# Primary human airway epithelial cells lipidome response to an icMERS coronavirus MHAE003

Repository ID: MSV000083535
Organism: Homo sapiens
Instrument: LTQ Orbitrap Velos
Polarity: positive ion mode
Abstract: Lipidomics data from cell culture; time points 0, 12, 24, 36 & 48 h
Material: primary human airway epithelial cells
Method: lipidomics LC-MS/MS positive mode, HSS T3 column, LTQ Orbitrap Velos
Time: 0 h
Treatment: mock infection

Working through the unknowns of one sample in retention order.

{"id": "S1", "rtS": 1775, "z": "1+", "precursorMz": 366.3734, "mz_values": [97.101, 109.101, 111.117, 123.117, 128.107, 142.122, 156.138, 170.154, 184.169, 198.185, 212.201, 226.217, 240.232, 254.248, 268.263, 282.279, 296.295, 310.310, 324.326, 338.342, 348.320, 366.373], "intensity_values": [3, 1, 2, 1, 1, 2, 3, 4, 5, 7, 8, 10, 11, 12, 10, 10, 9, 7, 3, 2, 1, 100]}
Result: A weak lead: FA 18:1 amide of hexylamine, C24H47NO, [M+H]+. Confidence 0.52.
Fragment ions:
- 366.373 C24H48NO+ precursor
- 338.342 C22H44NO+
- 324.326 C21H42NO+
- 310.310 C20H40NO+
- 296.295 C19H38NO+
- 282.279 C18H36NO+
- 268.263 C17H34NO+
- 254.248 C16H32NO+
- 240.232 C15H30NO+
- 226.217 C14H28NO+
- 212.201 C13H26NO+
- 198.185 C12H24NO+
- 184.169 C11H22NO+
- 170.154 C10H20NO+
- 156.138 C9H18NO+
- 142.122 C8H16NO+
- 128.107 C7H14NO+
- 123.117 C9H15+
- 111.117 C8H15+
- 109.101 C8H13+
- 97.101 C7H13+

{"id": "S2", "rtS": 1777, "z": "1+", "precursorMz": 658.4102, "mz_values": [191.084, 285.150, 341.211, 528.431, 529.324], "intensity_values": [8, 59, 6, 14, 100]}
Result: Ion formula probably C41H56NO6+. This scan alone may not settle the call. Some main peaks are unassigned, so the spectrum may be mixed.

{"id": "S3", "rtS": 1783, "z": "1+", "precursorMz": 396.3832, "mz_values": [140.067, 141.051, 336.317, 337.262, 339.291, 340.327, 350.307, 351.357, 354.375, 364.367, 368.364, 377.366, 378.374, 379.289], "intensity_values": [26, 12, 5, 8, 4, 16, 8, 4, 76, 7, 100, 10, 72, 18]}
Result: Ion formula probably C25H50NO2+. Confidence 0.84.
Fragment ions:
- 378.374 C25H48NO+
- 354.375 C23H48NO+

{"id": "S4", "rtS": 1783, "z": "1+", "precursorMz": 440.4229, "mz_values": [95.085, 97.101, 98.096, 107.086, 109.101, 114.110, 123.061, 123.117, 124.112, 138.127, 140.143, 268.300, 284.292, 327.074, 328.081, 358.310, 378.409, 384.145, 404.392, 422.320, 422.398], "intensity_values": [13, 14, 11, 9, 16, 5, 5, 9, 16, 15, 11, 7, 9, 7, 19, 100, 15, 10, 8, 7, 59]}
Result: Fragments with one fitting formula: 140.143 C9H18N+, 138.127 C9H16N+, 124.112 C8H14N+, 123.117 C9H15+, 109.101 C8H13+, 107.086 C8H11+, 98.096 C6H12N+, 97.101 C7H13+, 95.085 C7H11+.

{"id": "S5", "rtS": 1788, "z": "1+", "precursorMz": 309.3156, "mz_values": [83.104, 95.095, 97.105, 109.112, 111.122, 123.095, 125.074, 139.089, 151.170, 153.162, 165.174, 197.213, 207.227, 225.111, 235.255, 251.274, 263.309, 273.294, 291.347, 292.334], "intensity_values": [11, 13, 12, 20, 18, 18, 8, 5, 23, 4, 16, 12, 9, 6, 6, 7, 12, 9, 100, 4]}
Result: Ion formula C21H41O+; adduct and structure open. This scan alone may not settle the call. Some main peaks are unassigned, so the spectrum may be mixed.

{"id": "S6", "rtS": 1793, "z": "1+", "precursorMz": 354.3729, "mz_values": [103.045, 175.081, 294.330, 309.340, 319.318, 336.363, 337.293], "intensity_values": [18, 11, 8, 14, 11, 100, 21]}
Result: Ion formula probably C23H48NO+. Confidence 0.85.
Fragment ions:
- 336.363 C23H46N+

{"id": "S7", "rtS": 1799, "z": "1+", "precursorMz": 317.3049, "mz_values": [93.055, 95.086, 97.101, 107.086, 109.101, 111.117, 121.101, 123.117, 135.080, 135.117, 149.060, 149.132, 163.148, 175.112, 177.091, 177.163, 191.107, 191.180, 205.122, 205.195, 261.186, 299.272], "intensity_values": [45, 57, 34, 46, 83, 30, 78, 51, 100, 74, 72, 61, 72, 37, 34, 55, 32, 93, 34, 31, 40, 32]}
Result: Ion formula probably C19H41O3+.

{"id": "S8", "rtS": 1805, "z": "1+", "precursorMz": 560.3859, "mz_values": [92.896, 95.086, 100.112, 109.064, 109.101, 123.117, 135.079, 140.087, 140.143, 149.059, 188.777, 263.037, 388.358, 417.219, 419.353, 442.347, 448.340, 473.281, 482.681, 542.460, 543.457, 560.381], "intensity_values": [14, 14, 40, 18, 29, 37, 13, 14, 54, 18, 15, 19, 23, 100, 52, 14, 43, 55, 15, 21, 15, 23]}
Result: Fragments with one fitting formula: 140.143 C9H18N+, 123.117 C9H15+, 109.101 C8H13+, 100.112 C6H14N+, 95.086 C7H11+. Candidate ion formulas, none certain: C33H55NO4P+ (score 0.16, explains 77%).

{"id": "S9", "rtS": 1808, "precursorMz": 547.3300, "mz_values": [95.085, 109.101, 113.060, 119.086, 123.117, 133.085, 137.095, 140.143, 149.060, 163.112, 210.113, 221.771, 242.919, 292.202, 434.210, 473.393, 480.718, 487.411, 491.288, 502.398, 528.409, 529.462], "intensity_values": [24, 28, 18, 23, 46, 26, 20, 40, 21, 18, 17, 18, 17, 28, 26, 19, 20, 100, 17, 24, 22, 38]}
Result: Fragments with one fitting formula: 163.112 C11H15O+, 140.143 C9H18N+, 123.117 C9H15+, 119.086 C9H11+, 109.101 C8H13+, 95.085 C7H11+.

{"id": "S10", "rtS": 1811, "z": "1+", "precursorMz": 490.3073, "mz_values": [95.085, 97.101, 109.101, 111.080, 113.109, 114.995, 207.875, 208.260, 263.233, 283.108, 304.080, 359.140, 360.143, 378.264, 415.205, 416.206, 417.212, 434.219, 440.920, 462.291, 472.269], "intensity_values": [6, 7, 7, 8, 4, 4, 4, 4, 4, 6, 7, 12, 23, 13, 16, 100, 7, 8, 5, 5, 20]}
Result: Ion formula probably C28H45NO4P+. Another ion of the same compound would help confirm this. Some main peaks are unassigned, so the spectrum may be mixed.

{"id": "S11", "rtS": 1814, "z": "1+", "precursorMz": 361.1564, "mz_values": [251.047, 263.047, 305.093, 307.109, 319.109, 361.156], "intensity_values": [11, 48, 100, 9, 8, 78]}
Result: Mass differences fit C4H8 to 305.093. Candidate ion formulas, none certain: C20H26O4P+ (score 0.56, explains 91%); C21H26ClO3+ (score 0.08, explains 88%). If right, neutral C20H25O4P, [M+H]+. Assuming C20H26O4P+: main product ions: 319.109 C17H20O4P+, 307.109 C16H20O4P+, 305.093 C16H18O4P+, 263.047 C13H12O4P+, 251.047 C12H12O4P+.

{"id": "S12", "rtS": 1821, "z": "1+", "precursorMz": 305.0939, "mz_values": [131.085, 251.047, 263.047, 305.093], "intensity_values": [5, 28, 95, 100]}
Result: Mass differences fit C3H6 to 263.047. Candidate ion formulas, none certain: C16H18O4P+ (score 0.61, explains 100%); C17H18ClO3+ (score 0.16, explains 100%). If right, neutral C16H17O4P, [M+H]+. Assuming C16H18O4P+: fragments: 263.047 C13H12O4P+, 251.047 C12H12O4P+, 131.085 C10H11+.

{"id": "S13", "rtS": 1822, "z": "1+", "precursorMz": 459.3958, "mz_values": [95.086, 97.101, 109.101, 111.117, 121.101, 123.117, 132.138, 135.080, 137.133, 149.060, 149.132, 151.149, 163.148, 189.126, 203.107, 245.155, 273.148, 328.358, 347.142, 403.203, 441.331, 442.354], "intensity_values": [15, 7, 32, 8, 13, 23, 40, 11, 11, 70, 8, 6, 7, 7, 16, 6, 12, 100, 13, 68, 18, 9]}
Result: Fragments with one fitting formula: 163.148 C12H19+, 151.149 C11H19+, 149.132 C11H17+, 137.133 C10H17+, 132.138 C7H18NO+, 123.117 C9H15+, 121.101 C9H13+, 111.117 C8H15+, 109.101 C8H13+, 97.101 C7H13+, 95.086 C7H11+.

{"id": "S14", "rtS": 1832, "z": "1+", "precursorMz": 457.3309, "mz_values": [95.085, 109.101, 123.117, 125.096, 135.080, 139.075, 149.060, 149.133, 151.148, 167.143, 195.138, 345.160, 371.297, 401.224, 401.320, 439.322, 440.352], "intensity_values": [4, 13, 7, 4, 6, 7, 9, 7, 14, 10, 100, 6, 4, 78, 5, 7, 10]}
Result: Ion formula probably C29H45O4+. This scan alone may not settle the call. Confidence 0.78.
Fragment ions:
- 439.322 C29H43O3+
- 371.297 C25H39O2+
- 195.138 C12H19O2+
- 167.143 C11H19O+
- 151.148 C11H19+
- 149.133 C11H17+
- 149.060 C9H9O2+
- 139.075 C8H11O2+
- 135.080 C9H11O+
- 125.096 C8H13O+
- 123.117 C9H15+
- 109.101 C8H13+
- 95.085 C7H11+

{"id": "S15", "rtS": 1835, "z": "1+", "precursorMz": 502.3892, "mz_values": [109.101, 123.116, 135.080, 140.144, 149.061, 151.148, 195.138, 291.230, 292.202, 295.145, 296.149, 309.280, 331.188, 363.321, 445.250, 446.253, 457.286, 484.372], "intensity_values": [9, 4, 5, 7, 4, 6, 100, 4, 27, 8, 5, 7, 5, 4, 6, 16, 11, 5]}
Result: Candidate ion formulas, none certain: C31H52NO4+ (score 0.55, explains 64%). Assuming C31H52NO4+: fragment formulas: 331.188 C20H27O4+, 309.280 C20H37O2+, 291.230 C19H31O2+, 195.138 C12H19O2+, 151.148 C11H19+, 140.144 C9H18N+, 135.080 C9H11O+, 123.116 C9H15+, 109.101 C8H13+.
